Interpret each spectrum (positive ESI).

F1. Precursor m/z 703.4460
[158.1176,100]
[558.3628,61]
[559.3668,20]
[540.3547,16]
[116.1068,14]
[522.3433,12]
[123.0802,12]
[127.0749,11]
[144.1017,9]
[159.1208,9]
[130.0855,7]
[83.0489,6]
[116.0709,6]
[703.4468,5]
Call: Small ions: 158.1176 C8H16NO2+, 144.1017 C7H14NO2+, 127.0749 C7H11O2+, 123.0802 C8H11O+, 116.1068 C6H14NO+, 116.0709 C5H10NO2+, 83.0489 C5H7O+. Formula: undetermined. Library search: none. Eluted at 4.1 min.

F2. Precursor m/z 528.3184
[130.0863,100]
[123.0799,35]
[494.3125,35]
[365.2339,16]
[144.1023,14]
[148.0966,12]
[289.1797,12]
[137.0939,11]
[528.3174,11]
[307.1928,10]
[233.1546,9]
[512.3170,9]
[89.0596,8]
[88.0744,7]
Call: Small ions: 148.0966 C6H14NO3+, 144.1023 C7H14NO2+, 130.0863 C6H12NO2+, 123.0799 C8H11O+, 89.0596 C4H9O2+. Formula: undetermined. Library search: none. Eluted at 4.2 min.

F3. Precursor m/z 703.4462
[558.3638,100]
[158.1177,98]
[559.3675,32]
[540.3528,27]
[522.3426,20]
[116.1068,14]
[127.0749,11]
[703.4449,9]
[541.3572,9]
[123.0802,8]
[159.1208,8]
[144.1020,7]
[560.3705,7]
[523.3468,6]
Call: Small ions: 158.1177 C8H16NO2+, 144.1020 C7H14NO2+, 127.0749 C7H11O2+, 123.0802 C8H11O+, 116.1068 C6H14NO+. Formula: undetermined. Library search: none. Eluted at 4.2 min.

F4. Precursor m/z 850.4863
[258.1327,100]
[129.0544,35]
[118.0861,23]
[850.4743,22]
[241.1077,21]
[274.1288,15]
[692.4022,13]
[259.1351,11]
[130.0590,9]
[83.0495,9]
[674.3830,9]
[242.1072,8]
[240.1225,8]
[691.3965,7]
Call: Small ions: 129.0544 C6H9O3+, 118.0861 C5H12NO2+, 83.0495 C5H7O+. Formula: undetermined. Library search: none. Eluted at 4.1 min.

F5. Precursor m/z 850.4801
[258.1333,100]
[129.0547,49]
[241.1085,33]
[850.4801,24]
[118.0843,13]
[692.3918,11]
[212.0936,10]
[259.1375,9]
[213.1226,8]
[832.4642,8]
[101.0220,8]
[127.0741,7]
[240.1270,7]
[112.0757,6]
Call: Small ions: 129.0547 C6H9O3+, 112.0757 C6H10NO+. Formula: undetermined. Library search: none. Eluted at 4.2 min.

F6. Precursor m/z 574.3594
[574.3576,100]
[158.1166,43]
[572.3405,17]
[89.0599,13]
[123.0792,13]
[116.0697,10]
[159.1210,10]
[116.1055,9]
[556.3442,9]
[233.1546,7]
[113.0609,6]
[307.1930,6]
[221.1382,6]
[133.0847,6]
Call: Small ions: 116.0697 C5H10NO2+, 89.0599 C4H9O2+. Possible markers: 89.0599 (polyethylene glycol unit). Formula: undetermined. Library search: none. Eluted at 4.3 min.

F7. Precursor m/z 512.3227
[130.0863,100] (C6H12NO2+)
[123.0790,88]
[133.0865,41]
[89.0600,39]
[494.3122,38] (C27H44NO7+ (loss of H2O))
[233.1541,27] (C15H21O2+)
[88.0759,19] (C4H10NO+)
[177.1127,18]
[124.0851,13]
[97.0656,13] (C6H9O+)
[512.3297,12]
[510.2810,11]
[137.0964,10] (C9H13O+)
[380.2574,9] (C25H34NO2+)
Call: Ion formula probably C27H46NO8+. This scan alone may not settle the call. (p = 0.76). Eluted at 4.2 min.

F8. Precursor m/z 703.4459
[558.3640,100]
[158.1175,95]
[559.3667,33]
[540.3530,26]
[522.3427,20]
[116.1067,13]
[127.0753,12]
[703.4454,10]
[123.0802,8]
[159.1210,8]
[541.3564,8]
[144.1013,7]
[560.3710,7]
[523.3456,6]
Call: Small ions: 158.1175 C8H16NO2+, 144.1013 C7H14NO2+, 127.0753 C7H11O2+, 123.0802 C8H11O+, 116.1067 C6H14NO+. Candidate ion formulas, none certain: C39H64N2O7P+, score 0.10. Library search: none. Eluted at 4.2 min.

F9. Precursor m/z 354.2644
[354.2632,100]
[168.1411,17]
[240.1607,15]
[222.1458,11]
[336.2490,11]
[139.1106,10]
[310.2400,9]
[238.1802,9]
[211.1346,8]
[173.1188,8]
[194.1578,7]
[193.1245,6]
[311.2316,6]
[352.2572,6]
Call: Ion formula probably C20H36NO4+. Eluted at 4.1 min.

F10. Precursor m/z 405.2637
[387.2535,100] (C24H35O4+ (loss of H2O))
[369.2430,97] (C24H33O3+ (loss of 2 H2O))
[351.2308,79] (C24H31O2+ (loss of 3 H2O))
[323.2381,40]
[305.2270,31] (C23H29+)
[388.2561,23]
[352.2345,19]
[370.2448,18]
[405.2630,15] (precursor)
[197.1330,14] (C15H17+)
[243.1364,12]
[223.1495,11]
[333.2201,10] (C24H29O+ (loss of H8O4))
[209.1326,10] (C16H17+)
Call: Ion C24H37O5+, likely [M+H]+ of C24H36O5; structure open. Class: Steroids and steroid derivatives. (p = 0.96). Eluted at 4.3 min.
Candidates for C24H36O5 [M+H]+, with the chance of each: 0.19 7beta-hydroxy-3,12-dioxo-5beta-cholan-24-oate, CC(CCC(=O)O)C1CCC2C3C(O)CC4CC(=O)CCC4(C)C3CC(=O)C12C; 0.05 3alpha-Hydroxy-1,7-dioxo-5beta-cholan-24-oic Acid, CC(CCC(=O)O)C1CCC2C3C(=O)CC4CC(O)CC(=O)C4(C)C3CCC12C; 0.05 6,7-diketolithocholic acid, CC(CCC(=O)O)C1CCC2C3C(=O)C(=O)C4CC(O)CCC4(C)C3CCC12C; 0.03 2beta,3beta-Dihydroxy-6-oxo-5alpha-chol-7-en-24-oic acid, CC(CCC(=O)O)C1CCC2C3=CC(=O)C4CC(O)C(O)CC4(C)C3CCC21C; 0.68 other

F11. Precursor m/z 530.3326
[130.0860,100] (C6H12NO2+)
[494.3126,34]
[123.0793,32] (C8H11O+)
[365.2282,17]
[88.0750,14] (C4H10NO+)
[289.1765,12]
[307.1936,12]
[495.3172,10]
[113.0590,10] (C6H9O2+)
[530.3325,9] (precursor)
[124.0853,9]
[512.3248,8]
[148.0940,8]
[381.2223,8]
Call: Ion formula probably C27H48NO9+. This scan alone may not settle the call. (p = 0.68). Eluted at 4.2 min.

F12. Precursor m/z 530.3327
[130.0862,100] (C6H12NO2+)
[123.0796,40] (C8H11O+)
[494.3118,33] (C27H44NO7+ (loss of 2 H2O))
[365.2320,21] (C21H33O5+)
[148.0971,13] (C6H14NO3+)
[233.1526,13] (C15H21O2+)
[289.1810,13] (C21H23N+•)
[307.1901,11] (C18H27O4+)
[495.3202,10]
[366.2360,9]
[137.0955,9] (C9H13O+)
[512.3232,9]
[193.1206,8]
[530.3339,7] (precursor)
Call: Ion C27H48NO9+, likely [M+H]+ of C27H47NO9; structure open. (p = 0.81). Eluted at 4.1 min.

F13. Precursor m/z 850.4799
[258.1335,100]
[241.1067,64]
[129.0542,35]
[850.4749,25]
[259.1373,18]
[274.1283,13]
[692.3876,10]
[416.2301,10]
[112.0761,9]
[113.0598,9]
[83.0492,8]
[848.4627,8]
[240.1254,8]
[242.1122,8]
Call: Small ions: 129.0542 C6H9O3+, 113.0598 C6H9O2+, 112.0761 C6H10NO+, 83.0492 C5H7O+. Formula: undetermined. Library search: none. Eluted at 4.2 min.

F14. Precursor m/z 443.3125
[443.3107,100] (precursor)
[425.3018,17] (C26H42NaO3+ (loss of H2O))
[211.1331,13] (C12H19O3+)
[157.0986,11]
[426.3025,7]
[293.2083,7] (C16H30NaO3+)
[139.1123,7] (C9H15O+)
[175.1330,6] (C9H19O3+)
[233.1751,6] (C12H25O4+)
[117.0908,5] (C6H13O2+)
[193.1202,4] (C10H18NaO2+)
[140.0688,3]
[151.1126,3]
[363.2980,3]
Call: Ion formula probably C26H44NaO4+. (p = 0.53). Eluted at 4.2 min.

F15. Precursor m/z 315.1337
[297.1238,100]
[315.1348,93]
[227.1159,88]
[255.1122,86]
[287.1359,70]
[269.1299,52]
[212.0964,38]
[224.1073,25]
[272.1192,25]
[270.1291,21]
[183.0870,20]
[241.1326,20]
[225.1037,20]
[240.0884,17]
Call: The ion is C17H19N2O4+. This scan alone may not settle the call. Eluted at 4.1 min.

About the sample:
Source: Homo sapiens
MS platform: maXis impact HD
Sample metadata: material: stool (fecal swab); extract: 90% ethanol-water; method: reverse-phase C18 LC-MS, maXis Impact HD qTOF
Project: American Gut Phase 1 - Metabolomics
